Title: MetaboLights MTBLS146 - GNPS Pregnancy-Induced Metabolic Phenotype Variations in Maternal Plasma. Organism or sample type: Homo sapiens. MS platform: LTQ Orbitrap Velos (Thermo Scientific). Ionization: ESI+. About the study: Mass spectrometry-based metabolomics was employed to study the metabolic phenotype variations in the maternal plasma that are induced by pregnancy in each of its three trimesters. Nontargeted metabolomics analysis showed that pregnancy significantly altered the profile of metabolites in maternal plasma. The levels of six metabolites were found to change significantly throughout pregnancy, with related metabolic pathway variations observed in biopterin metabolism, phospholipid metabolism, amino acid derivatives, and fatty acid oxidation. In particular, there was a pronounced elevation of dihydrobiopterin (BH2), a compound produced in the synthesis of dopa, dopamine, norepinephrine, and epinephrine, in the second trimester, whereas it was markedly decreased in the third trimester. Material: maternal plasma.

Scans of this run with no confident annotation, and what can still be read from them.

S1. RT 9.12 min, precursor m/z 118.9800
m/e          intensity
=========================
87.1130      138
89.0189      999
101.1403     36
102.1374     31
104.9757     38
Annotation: Reads as inorganic or metal-containing ion. A better scan would help confirm this.

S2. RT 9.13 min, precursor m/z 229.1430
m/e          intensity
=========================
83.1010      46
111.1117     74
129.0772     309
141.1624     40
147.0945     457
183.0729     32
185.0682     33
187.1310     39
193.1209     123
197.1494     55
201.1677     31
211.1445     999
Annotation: Best ion formula, uncertain: C12H21O4+. A better scan would help confirm this. Some main peaks are unassigned, so the spectrum may be mixed.

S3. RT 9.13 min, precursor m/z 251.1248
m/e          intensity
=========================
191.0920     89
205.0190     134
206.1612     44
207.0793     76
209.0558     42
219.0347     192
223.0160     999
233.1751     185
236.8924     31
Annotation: Composition C12H20NaO4+; not identified further. This ion alone may not settle the call. Some main peaks are unassigned, so the spectrum may be mixed.

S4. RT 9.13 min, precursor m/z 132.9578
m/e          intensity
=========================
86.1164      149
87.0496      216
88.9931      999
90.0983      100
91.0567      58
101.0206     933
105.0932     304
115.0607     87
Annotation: Reads as inorganic or metal-containing ion. A better scan would help confirm this.

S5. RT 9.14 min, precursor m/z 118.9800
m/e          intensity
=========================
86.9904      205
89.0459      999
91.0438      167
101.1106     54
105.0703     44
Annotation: Reads as inorganic or metal-containing ion. A better scan would help confirm this.

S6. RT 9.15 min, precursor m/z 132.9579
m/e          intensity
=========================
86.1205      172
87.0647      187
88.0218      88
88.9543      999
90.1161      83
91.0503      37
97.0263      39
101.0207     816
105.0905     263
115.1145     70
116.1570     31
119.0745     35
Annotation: Reads as inorganic or metal-containing ion. A better scan would help confirm this.

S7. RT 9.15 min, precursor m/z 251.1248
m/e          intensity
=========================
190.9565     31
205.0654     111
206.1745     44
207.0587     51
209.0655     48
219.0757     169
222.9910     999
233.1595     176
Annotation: Composition C12H20NaO4+; not identified further. This ion alone may not settle the call. Some main peaks are unassigned, so the spectrum may be mixed.

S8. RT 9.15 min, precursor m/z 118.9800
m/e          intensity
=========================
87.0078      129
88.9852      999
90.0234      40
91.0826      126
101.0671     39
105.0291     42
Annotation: Reads as inorganic or metal-containing ion. A better scan would help confirm this.

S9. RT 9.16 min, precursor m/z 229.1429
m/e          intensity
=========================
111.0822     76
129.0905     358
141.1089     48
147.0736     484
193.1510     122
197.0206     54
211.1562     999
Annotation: Best ion formula, uncertain: C12H21O4+. A better scan would help confirm this. Some main peaks are unassigned, so the spectrum may be mixed.

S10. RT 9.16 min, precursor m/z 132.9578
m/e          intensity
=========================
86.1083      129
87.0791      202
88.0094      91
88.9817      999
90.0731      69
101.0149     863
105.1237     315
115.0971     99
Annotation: Reads as inorganic or metal-containing ion. A better scan would help confirm this.

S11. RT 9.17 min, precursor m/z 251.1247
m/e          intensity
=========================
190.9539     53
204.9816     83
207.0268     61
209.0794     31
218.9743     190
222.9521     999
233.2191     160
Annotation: Best ion formula, uncertain: C12H20NaO4+. This ion alone may not settle the call. Some main peaks are unassigned, so the spectrum may be mixed.

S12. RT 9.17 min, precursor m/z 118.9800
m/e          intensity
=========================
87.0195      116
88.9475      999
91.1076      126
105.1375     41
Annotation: Reads as inorganic or metal-containing ion. A better scan would help confirm this.

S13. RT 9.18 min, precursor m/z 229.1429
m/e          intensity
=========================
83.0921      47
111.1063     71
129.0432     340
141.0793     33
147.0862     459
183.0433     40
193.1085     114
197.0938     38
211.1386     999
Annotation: Best ion formula, uncertain: C12H21O4+. A better scan would help confirm this. Some main peaks are unassigned, so the spectrum may be mixed.

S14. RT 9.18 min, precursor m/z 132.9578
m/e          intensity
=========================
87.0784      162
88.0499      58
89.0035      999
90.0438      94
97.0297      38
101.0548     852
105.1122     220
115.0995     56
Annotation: Reads as inorganic or metal-containing ion. A better scan would help confirm this.

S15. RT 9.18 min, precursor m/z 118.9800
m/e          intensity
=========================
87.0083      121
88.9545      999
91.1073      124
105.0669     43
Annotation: Reads as inorganic or metal-containing ion.
